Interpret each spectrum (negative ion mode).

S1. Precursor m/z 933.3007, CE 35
strong (>30%): 301.1051 [C15H18NaO5-] 477.1370 [C23H25O11-]
medium (5-30%): 113.0241 [C5H5O3-] 275.1256 [C14H20NaO4-] 315.1206 [C16H20NaO5-]
weak (<5%): 85.0291 133.0139 175.0242
Result: Ion formula probably C42H54NaO22-. This ion alone may not settle the call. (p = 0.75). RT = 8.0 min

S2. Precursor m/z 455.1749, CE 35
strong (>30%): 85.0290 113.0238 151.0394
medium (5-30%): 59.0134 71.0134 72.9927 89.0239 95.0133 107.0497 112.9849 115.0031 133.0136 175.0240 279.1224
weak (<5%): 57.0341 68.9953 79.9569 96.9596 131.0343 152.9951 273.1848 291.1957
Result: Formula candidates: C22H31O8S-, score 0.82. If right, neutral C22H32O8S, [M-H]-. Under C22H31O8S-: fragments: 291.1957 C18H27O3-, 279.1224 C15H19O5-, 175.0240 C6H7O6-, 151.0394 C8H7O3-, 133.0136 C4H5O5-, 115.0031 C4H3O4-, 113.0238 C5H5O3-, 107.0497 C7H7O-, 95.0133 C5H3O2-, 89.0239 C3H5O3-, 85.0290 C4H5O2-, 72.9927 C2HO3-, 71.0134 C3H3O2-, 59.0134 C2H3O2-, 57.0341 C3H5O-. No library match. The spectrum may be mixed. RT = 8.6 min

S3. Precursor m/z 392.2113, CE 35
strong (>30%): 79.9569 106.9803 [C2H3O3S-] 124.0068 [C2H6NO3S-] 392.2104 [C18H34NO6S- (precursor)]
medium (5-30%): 80.9647 [HO3S-] 112.9850 223.2061 [C15H27O-]
weak (<5%): 68.9954 71.0135 96.0957 114.9454 194.9875 205.0079 316.3167
Result: Ion C18H34NO6S-, likely [M-H]- of C18H35NO6S; structure open. (p = 0.90). RT = 8.1 min.
Chance of each structure for C18H35NO6S [M-H]-: O=C(CCCCCCO)CCCCCCCCC(=O)NCCS(=O)(=O)O (in silico), p=9%; O=C(CCCCCCCCO)CCCCCCC(=O)NCCS(=O)(=O)O (in silico), p=7%; none of these, p=84%

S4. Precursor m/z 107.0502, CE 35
strong (>30%): 107.0496 [C7H7O- (precursor)]
weak (<5%): 58.9935 92.0263 [C6H4O-•]
Result: Composition C7H7O-; not identified further. A better scan would help confirm this. (p = 0.98). RT = 8.6 min

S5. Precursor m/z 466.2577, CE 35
strong (>30%): 78.9586 [O3P-]
medium (5-30%): 122.0006 [C2H5NO3P-] 140.0111 [C2H7NO4P-] 152.9952 [C3H6O5P-] 196.0372 [C5H11NO5P-] 269.2110 [C16H29O3-] 466.2561 [C21H41NO8P- (precursor)]
weak (<5%): 68.9953 80.9647 112.9850
Result: Ion C21H41NO8P-, likely [M-H]- of C21H42NO8P; structure open. Likely class: Glycerophospholipids. (p = 0.97). RT = 8.6 min

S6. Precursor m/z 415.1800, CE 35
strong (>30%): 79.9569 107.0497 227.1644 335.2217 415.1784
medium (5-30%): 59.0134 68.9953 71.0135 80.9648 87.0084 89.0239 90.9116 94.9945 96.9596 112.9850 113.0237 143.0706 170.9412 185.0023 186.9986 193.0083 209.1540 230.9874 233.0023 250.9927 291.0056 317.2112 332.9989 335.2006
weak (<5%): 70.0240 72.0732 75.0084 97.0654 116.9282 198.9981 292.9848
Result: Neutral losses: SO3 to 335.2217. Formula candidates: C20H31O7S-, score 0.45. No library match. RT = 8.2 min

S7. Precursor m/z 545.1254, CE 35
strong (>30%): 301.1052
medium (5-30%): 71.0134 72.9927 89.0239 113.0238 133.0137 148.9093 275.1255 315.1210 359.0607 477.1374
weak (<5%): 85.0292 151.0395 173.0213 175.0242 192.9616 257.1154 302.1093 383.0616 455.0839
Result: No formula scored well. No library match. RT = 8.0 min

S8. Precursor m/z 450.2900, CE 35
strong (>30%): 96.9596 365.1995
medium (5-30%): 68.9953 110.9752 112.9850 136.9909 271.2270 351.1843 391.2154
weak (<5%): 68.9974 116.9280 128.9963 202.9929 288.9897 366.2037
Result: Neutral losses: C3H9N to 391.2154. Formula candidates: C22H44NO6S-, score 0.29. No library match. RT = 8.5 min

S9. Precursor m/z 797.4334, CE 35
strong (>30%): 75.0083 [C2H3O3-] 85.0290 [C4H5O2-] 113.0238 [C5H5O3-] 489.3574 [C30H49O5-] 797.4307 [C41H65O15- (precursor)]
medium (5-30%): 71.0135 [C3H3O2-] 87.0085 [C3H3O3-] 99.0083 [C4H3O3-] 176.0585 285.3418 354.8856 455.5160 603.3885 [C35H55O8-] 621.3993 [C35H57O9-] 710.6511
Result: Ion C41H65O15-, likely [M-H]- of C41H66O15; structure open. (p = 0.79). RT = 8.1 min

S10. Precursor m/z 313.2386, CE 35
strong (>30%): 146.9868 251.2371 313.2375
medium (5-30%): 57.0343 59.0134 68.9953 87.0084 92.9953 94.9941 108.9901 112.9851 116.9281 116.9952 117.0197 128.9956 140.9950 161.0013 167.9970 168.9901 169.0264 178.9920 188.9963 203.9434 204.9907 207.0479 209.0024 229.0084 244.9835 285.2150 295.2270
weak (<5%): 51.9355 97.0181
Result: Composition C18H33O4-; not identified further. Some main peaks are unassigned, so the spectrum may be mixed. RT = 8.5 min

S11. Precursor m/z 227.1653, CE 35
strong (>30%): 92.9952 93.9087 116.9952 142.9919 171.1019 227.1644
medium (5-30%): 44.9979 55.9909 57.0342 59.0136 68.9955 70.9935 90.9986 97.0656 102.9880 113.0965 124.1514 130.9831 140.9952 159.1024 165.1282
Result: Ion formula probably C13H23O3-. Some main peaks are unassigned, so the spectrum may be mixed. RT = 8.1 min

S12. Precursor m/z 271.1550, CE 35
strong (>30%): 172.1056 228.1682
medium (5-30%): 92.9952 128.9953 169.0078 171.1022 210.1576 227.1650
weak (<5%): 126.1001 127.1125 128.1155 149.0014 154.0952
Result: Composition C14H23O5-; not identified further. A better scan would help confirm this. Some main peaks are unassigned, so the spectrum may be mixed. RT = 8.1 min

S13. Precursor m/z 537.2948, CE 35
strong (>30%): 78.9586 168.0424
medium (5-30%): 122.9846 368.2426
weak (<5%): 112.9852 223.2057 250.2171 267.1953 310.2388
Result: Formula candidates: C24H46N2O9P-, score 0.37. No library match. RT = 8.2 min

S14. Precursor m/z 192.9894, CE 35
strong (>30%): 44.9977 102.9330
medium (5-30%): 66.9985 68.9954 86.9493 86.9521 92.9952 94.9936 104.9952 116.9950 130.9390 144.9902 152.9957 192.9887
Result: Ion formula probably C5F7-. This ion alone may not settle the call. Some main peaks are unassigned, so the spectrum may be mixed. RT = 8.2 min

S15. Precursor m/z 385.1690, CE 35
strong (>30%): 79.9569 273.1849 [C18H25O2-] 385.1676 [C19H29O6S- (precursor)]
medium (5-30%): 80.9647 [HO3S-] 305.2115 [C19H29O3-]
weak (<5%): 94.9945 112.9850 132.0573 274.1882 291.1955
Result: Ion formula probably C19H29O6S-. Likely class: Steroids and steroid derivatives. A better scan would help confirm this. (p = 0.69). RT = 8.5 min.
Chance of each structure for C19H30O6S [M-H]-: CC12CCC(OS(=O)(=O)O)CC1=CCC1C2CCC2(C)C(O)C(O)CC12, p=8%; 11-beta-Hydroxyandrosterone-3-sulfate, CC12CC(O)C3C(CCC4CC(OS(=O)(=O)O)CCC43C)C1CCC2=O, p=7%; none of these, p=85%

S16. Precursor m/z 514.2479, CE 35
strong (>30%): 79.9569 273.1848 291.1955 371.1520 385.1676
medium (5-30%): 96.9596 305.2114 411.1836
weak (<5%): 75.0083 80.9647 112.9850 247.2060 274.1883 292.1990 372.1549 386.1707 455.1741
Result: Formula candidates: C25H40NO8S-, score 0.68. If right, neutral C25H41NO8S, [M-H]-. Under C25H40NO8S-: assigned ions: 411.1836 C21H31O6S-, 385.1676 C19H29O6S-, 371.1520 C18H27O6S-, 305.2114 C19H29O3-, 291.1955 C18H27O3-, 273.1848 C18H25O2-, 96.9596 HO4S-, 80.9647 HO3S-. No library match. RT = 8.5 min

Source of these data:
Species: Homo sapiens
Mass spectrometer: Thermo Orbitrap Fusion Lumos Tribrid
Material: bone marrow serum
Clinical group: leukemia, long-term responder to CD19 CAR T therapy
Time: day 28 after CAR T infusion
Method: reversed-phase negative
Treatment: CD19 CAR T cell therapy
Sample metadata: outcome: Long-term responders
Project: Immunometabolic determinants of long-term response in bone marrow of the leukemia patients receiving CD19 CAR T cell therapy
